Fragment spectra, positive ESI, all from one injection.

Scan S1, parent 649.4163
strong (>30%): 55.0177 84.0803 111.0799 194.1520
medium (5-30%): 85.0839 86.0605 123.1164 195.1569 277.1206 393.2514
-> Fragments with one fitting formula: 123.1164 C9H15+, 86.0605 C4H8NO+, 84.0803 C5H10N+, 55.0177 C3H3O+. Possible markers: 84.0803 (lysine or pipecolate immonium). Retention time: 500 s.

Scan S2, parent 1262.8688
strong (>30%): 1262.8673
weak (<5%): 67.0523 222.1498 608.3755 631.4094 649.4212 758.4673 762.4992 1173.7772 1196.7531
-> Composition C64H116N11O14+; not identified further. This scan alone may not settle the call. Retention time: 501 s.

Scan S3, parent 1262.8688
strong (>30%): 1262.8660 [C64H116N11O14+ (precursor)]
medium (5-30%): 222.1477 [C13H20NO2+] 564.3610 631.4037 649.4156 875.5805 960.6302 1173.7848 [C60H105N10O13+ loss of C4H11NO] 1174.7876
weak (<5%): 435.2801
-> Composition C64H116N11O14+; not identified further. Class: Peptidomimetics. Retention time: 501 s.
Structure candidates for C64H115N11O14 [M+H]+, most likely first: oxeclosporin, CC=CCC(C)C(O)C1C(=O)NC(CC)C(=O)N(C)CC(=O)N(C)C(CC(C)C)C(=O)NC(C(C)C)C(=O)N(C)C(CC(C)C)C(=O)NC(C)C(=O)NC(COCCO)C(=O)N(C)C(CC(C)C)C(=O)N(C)C(CC(C)C)C(=O)N(C)C(C(C)C)C(=O)N1C: 0.18; CC=CCC(C)C(O)C1C(=O)NC(CC)C(=O)N(C)C(CO)C(=O)N(C)C(CC(C)(C)OC)C(=O)NC(C(C)C)C(=O)N(C)C(CC(C)C)C(=O)NC(C)C(=O)NC(C)C(=O)N(C)C(CC(C)C)C(=O)N(C)C(CC(C)C)C(=O)N(C)C(C(C)C)C(=O)N1C: 0.09; CC=CCC(C)C(O)C1C(=O)NC(CC)C(=O)N(C)C(C)C(=O)N(C)C(C(COC)COC)C(=O)NC(C(C)C)C(=O)N(C)C(CC(C)C)C(=O)NC(C)C(=O)NC(C)C(=O)N(C)C(CC(C)C)C(=O)N(C)C(CC(C)C)C(=O)N(C)C(C(C)C)C(=O)N1C: 0.05; CC=CCC(C)C(O)C1C(=O)NC(CC)C(=O)N(C)C(OCCO)C(=O)N(C)C(CC(C)C)C(=O)NC(C(C)C)C(=O)N(C)C(CC(C)C)C(=O)NC(C)C(=O)NC(C)C(=O)N(C)C(CC(C)C)C(=O)N(C)C(CC(C)C)C(=O)N(C)C(C(C)C)C(=O)N1C: 0.05; CC=CCC(C)C(O)C1C(=O)N(C)C(CC)C(=O)N(C)C(CO)C(=O)N(C)C(CC(C)(C)O)C(=O)NC(C(C)C)C(=O)N(C)C(CC(C)C)C(=O)NC(C)C(=O)NC(C)C(=O)N(C)C(CC(C)C)C(=O)N(C)C(CC(C)C)C(=O)N(C)C(C(C)C)C(=O)N1C: 0.05; not listed: 0.58

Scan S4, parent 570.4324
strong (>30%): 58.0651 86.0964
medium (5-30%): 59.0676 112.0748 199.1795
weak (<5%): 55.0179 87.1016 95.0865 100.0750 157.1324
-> Fragments with one fitting formula: 86.0964 C5H12N+, 58.0651 C3H8N+. Possible markers: 86.0964 (leucine or isoleucine immonium). Retention time: 504 s.

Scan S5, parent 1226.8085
strong (>30%): 1226.8047 [C61H109N11NaO13+ (precursor)]
weak (<5%): 561.1407 731.3217 757.4792 1030.7888 1089.1239 1154.7379 [C58H101N9NaO13+ loss of C3H8N2] 1181.4441
-> Tentative composition C61H109N11NaO13+. Retention time: 505 s.
Structure candidates for C61H109N11O13 [M+Na]+, most likely first: Leucinostatin B, CCC(=O)CC(O)CC(C)CC(NC(=O)C1CC(C)CN1C(=O)C=CC(C)CC)C(=O)NC(C(=O)NC(C)(C)C(=O)NC(CC(C)C)C(=O)NC(CC(C)C)C(=O)NC(C)(C)C(=O)NC(C)(C)C(=O)NCCC(=O)NC(C)CNC)C(O)C(C)C: 0.23; CC=CCC(C)C(O)C1C(=O)NC(CC)C(=O)N(C)CC(=O)N(C)C(CC(C)C)C(=O)NC(C(C)O)C(=O)N(C)C(CC(C)C)C(=O)NC(C)C(=O)NC(C)C(=O)N(C)C(CC(C)C)C(=O)N(C)C(CC(C)C)C(=O)N(C)C(C(C)C)C(=O)N1C: 0.11; CC=CCC(C)C(O)C1C(=O)NC(C)C(=O)N(C)CC(=O)N(C)C(CC(C)CO)C(=O)NC(C(C)C)C(=O)N(C)C(CC(C)C)C(=O)NC(C)C(=O)NC(C)C(=O)N(C)C(CC(C)C)C(=O)N(C)C(CC(C)C)C(=O)N(C)C(C(C)C)C(=O)N1C: 0.05; CC=CCC(C)C(O)C1C(=O)NC(CC)C(=O)N(C)CC(=O)N(C)C(CC(C)C)C(=O)NC(C(C)C)C(=O)N(C)C(CC(C)C)C(=O)NC(C)C(=O)NC(C)C(=O)N(C)C(CC(C)C)C(=O)N(C)C(CC(C)C)C(=O)N(C)C(C(C)O)C(=O)N1C: 0.04; CC=CCC(C)C(O)C1C(=O)NC(C(C)O)C(=O)N(C)CC(=O)N(C)C(CC(C)C)C(=O)NC(C(C)C)C(=O)N(C)C(CC(C)C)C(=O)NC(C)C(=O)NC(C)C(=O)N(C)C(CC(C)C)C(=O)N(C)C(CC(C)C)C(=O)NC(C(C)C)C(=O)N1C: 0.04; not listed: 0.53

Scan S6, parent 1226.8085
strong (>30%): 1226.8074 [C61H109N11NaO13+ (precursor)]
medium (5-30%): 1154.7506
weak (<5%): 648.4017 670.4153 783.5029 1064.6787 1141.7485 1155.7468 1155.7756 1171.7593 [C58H104N10NaO13+ loss of C3H5N]
-> Tentatively Leucinostatin B, CCC(=O)CC(O)CC(C)CC(NC(=O)C1CC(C)CN1C(=O)C=CC(C)CC)C(=O)NC(C(=O)NC(C)(C)C(=O)NC(CC(C)C)C(=O)NC(CC(C)C)C(=O)NC(C)(C)C(=O)NC(C)(C)C(=O)NCCC(=O)NC(C)CNC)C(O)C(C)C or a related isomer (C61H109N11O13, [M+Na]+). Retention time: 505 s.
Structure candidates for C61H109N11O13 [M+Na]+, most likely first: Leucinostatin B, CCC(=O)CC(O)CC(C)CC(NC(=O)C1CC(C)CN1C(=O)C=CC(C)CC)C(=O)NC(C(=O)NC(C)(C)C(=O)NC(CC(C)C)C(=O)NC(CC(C)C)C(=O)NC(C)(C)C(=O)NC(C)(C)C(=O)NCCC(=O)NC(C)CNC)C(O)C(C)C: 0.51; CC=CCC(C)C(O)C1C(=O)NC(CC)C(=O)N(C)CC(=O)N(C)C(CC(C)C)C(=O)NC(C(C)O)C(=O)N(C)C(CC(C)C)C(=O)NC(C)C(=O)NC(C)C(=O)N(C)C(CC(C)C)C(=O)N(C)C(CC(C)C)C(=O)N(C)C(C(C)C)C(=O)N1C: 0.05; not listed: 0.44

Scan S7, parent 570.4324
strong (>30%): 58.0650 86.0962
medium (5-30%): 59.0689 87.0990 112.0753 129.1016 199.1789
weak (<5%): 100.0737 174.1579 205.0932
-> Fragments with one fitting formula: 86.0962 C5H12N+, 58.0650 C3H8N+. Possible markers: 86.0962 (leucine or isoleucine immonium). Retention time: 506 s.

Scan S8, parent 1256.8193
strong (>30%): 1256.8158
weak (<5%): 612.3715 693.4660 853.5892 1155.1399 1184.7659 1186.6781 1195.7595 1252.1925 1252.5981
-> Tentative composition C62H111N11NaO14+. Retention time: 508 s.

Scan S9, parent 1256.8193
strong (>30%): 1256.8174 [C62H111N11NaO14+ (precursor)]
medium (5-30%): 1184.7556 1185.7634 1186.7567
weak (<5%): 382.2276 608.4114 725.4482 784.4961 798.5266 1195.7656 [C60H104N10NaO13+ loss of C2H7NO]
-> Tentative composition C62H111N11NaO14+. Class: Peptidomimetics. Retention time: 508 s.
Structure candidates for C62H111N11O14 [M+Na]+, most likely first: CCC(=O)CC(O)CC(C)CC(NC(=O)C1CC(C)CN1C(=O)C=CC(C)CC)C(=O)NC(C(=O)NC(C)(C)C(=O)NC(CC(C)C)C(=O)NC(CC(C)C)C(=O)NC(C)(C)C(=O)NC(C)(C)C(=O)NCCC(=O)NC(C)CCCON)C(O)C(C)C: 0.13; CC=CCC(C)C(O)C1C(=O)NC(CC)C(=O)N(C)CC(=O)N(C)C(CC(C)CO)C(=O)NC(C(C)C)C(=O)N(C)C(CC(C)CO)C(=O)NC(C)C(=O)NC(C)C(=O)N(C)C(CC(C)C)C(=O)N(C)C(CC(C)C)C(=O)N(C)C(C(C)C)C(=O)N1C: 0.04; Leucinostatin K, CCC(=O)CC(O)CC(C)CC(NC(=O)C1CC(C)CN1C(=O)C=CC(C)CC)C(=O)NC(C(=O)NC(C)(C)C(=O)NC(CC(C)C)C(=O)NC(CC(C)C)C(=O)NC(C)(C)C(=O)NC(C)(C)C(=O)NCCC(=O)NC(C)C[N+](C)(C)[O-])C(O)C(C)C: 0.03; CC=CCC(C)C(O)C1C(=O)NC(C(C)O)C(=O)N(C)CC(=O)N(C)C(CC(C)CO)C(=O)NC(C(C)C)C(=O)N(C)C(CC(C)C)C(=O)NC(C)C(=O)NC(C)C(=O)N(C)C(CC(C)C)C(=O)N(C)C(CC(C)C)C(=O)N(C)C(C(C)C)C(=O)N1C: 0.03; not listed: 0.77

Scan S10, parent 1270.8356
strong (>30%): 1270.8328 [C63H113N11NaO14+ (precursor)]
weak (<5%): 967.6313 1198.7628 [C60H105N9NaO14+ loss of C3H8N2] 1268.4442
-> Tentative composition C63H113N11NaO14+. This ion alone may not settle the call. Retention time: 508 s.

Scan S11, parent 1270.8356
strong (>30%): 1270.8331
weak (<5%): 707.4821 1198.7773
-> Tentative composition C63H113N11NaO14+. This ion alone may not settle the call. Retention time: 510 s.

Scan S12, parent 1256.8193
strong (>30%): 1256.8176 [C62H111N11NaO14+ (precursor)]
weak (<5%): 69.9899 980.0732 1184.7512 [C59H103N9NaO14+ loss of C3H8N2] 1195.7924
-> Tentative composition C62H111N11NaO14+. Class: Peptidomimetics. Retention time: 510 s.
Structure candidates for C62H111N11O14 [M+Na]+, most likely first: CCC(=O)CC(O)CC(C)CC(NC(=O)C1CC(C)CN1C(=O)C=CC(C)CC)C(=O)NC(C(=O)NC(C)(C)C(=O)NC(CC(C)C)C(=O)NC(CC(C)C)C(=O)NC(C)(C)C(=O)NC(C)(C)C(=O)NCCC(=O)NC(C)CCCON)C(O)C(C)C: 0.09; CC=CCC(C)C(O)C1C(=O)NC(CC)C(=O)N(C)CC(=O)N(C)C(CC(C)(C)O)C(=O)NC(C(C)C)C(=O)N(C)C(CC(C)(C)O)C(=O)NC(C)C(=O)NC(C)C(=O)N(C)C(CC(C)C)C(=O)N(C)C(CC(C)C)C(=O)N(C)C(C(C)C)C(=O)N1C: 0.07; CC=CCC(C)C(O)C1C(=O)NC(C(C)O)C(=O)N(C)CC(=O)N(C)C(CC(C)C)C(=O)NC(C(C)C)C(=O)N(C)C(CC(C)C)C(=O)NC(C)C(=O)NC(C)C(=O)N(C)C(CC(C)CO)C(=O)N(C)C(CC(C)C)C(=O)N(C)C(C(C)C)C(=O)N1C: 0.07; CC=CCC(C)C(O)C1C(=O)NC(CC)C(=O)N(C)CC(=O)N(C)C(CC(C)CO)C(=O)NC(C(C)C)C(=O)N(C)C(CC(C)CO)C(=O)NC(C)C(=O)NC(C)C(=O)N(C)C(CC(C)C)C(=O)N(C)C(CC(C)C)C(=O)N(C)C(C(C)C)C(=O)N1C: 0.06; cyclosporin A metabolite M10, CC=CCC(C)C(O)C1C(=O)NC(CC)C(=O)N(C)CC(=O)N(C)C(CC(C)(C)O)C(=O)NC(C(C)C)C(=O)N(C)C(CC(C)C)C(=O)NC(C)C(=O)NC(C)C(=O)N(C)C(CC(C)(C)O)C(=O)N(C)C(CC(C)C)C(=O)N(C)C(C(C)C)C(=O)N1C: 0.05; not listed: 0.66

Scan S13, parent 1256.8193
strong (>30%): 1256.8188 [C62H111N11NaO14+ (precursor)]
medium (5-30%): 1184.7582 1185.7609
weak (<5%): 419.2608 516.2316 647.3949 693.4661 1085.6743 1169.7329 [C59H102N8NaO14+ loss of C3H9N3] 1186.7572
-> Likely Leucinostatin K, CCC(=O)CC(O)CC(C)CC(NC(=O)C1CC(C)CN1C(=O)C=CC(C)CC)C(=O)NC(C(=O)NC(C)(C)C(=O)NC(CC(C)C)C(=O)NC(CC(C)C)C(=O)NC(C)(C)C(=O)NC(C)(C)C(=O)NCCC(=O)NC(C)C[N+](C)(C)[O-])C(O)C(C)C or a close isomer (C62H111N11O14, [M+Na]+). Class: Peptidomimetics. Retention time: 511 s.
Structure candidates for C62H111N11O14 [M+Na]+, most likely first: CCC(=O)CC(O)CC(C)CC(NC(=O)C1CC(C)CN1C(=O)C=CC(C)CC)C(=O)NC(C(=O)NC(C)(C)C(=O)NC(CC(C)C)C(=O)NC(CC(C)C)C(=O)NC(C)(C)C(=O)NC(C)(C)C(=O)NCCC(=O)NC(C)CCCON)C(O)C(C)C: 0.30; Leucinostatin K, CCC(=O)CC(O)CC(C)CC(NC(=O)C1CC(C)CN1C(=O)C=CC(C)CC)C(=O)NC(C(=O)NC(C)(C)C(=O)NC(CC(C)C)C(=O)NC(CC(C)C)C(=O)NC(C)(C)C(=O)NC(C)(C)C(=O)NCCC(=O)NC(C)C[N+](C)(C)[O-])C(O)C(C)C: 0.27; CCC(=O)CC(O)CC(C)CC(NC(=O)C1CC(C)CN1C(=O)C=CC(C)CC)C(=O)NC(C(=O)NC(C)(C)C(=O)NC(CC(C)C)C(=O)NC(CC(C)C)C(=O)NC(C)(C)C(=O)NC(C)(C)C(=O)NCCC(=O)N(O)C(C)CN(C)C)C(O)C(C)C: 0.06; not listed: 0.37

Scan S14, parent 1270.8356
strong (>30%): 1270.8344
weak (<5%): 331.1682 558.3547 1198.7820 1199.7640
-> Tentative composition C63H113N11NaO14+. Retention time: 513 s.

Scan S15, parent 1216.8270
strong (>30%): 1216.8258 [C62H110N11O13+ (precursor)]
medium (5-30%): 222.1475 647.3990
weak (<5%): 171.1120 [C8H15N2O2+] 208.1340 [C12H18NO2+] 617.3914 629.3887 730.4750 731.4644 760.4843
-> Tentative composition C62H110N11O13+. Class: Peptidomimetics. Retention time: 516 s.

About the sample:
Listed for the study as a whole: Tolypocladium inflatum, Tolypocladium geodes, Tolypocladium cylindrosporum, Tolypocladium tundrense
Instrument: 6545 Q-TOF LC/MS
Preparation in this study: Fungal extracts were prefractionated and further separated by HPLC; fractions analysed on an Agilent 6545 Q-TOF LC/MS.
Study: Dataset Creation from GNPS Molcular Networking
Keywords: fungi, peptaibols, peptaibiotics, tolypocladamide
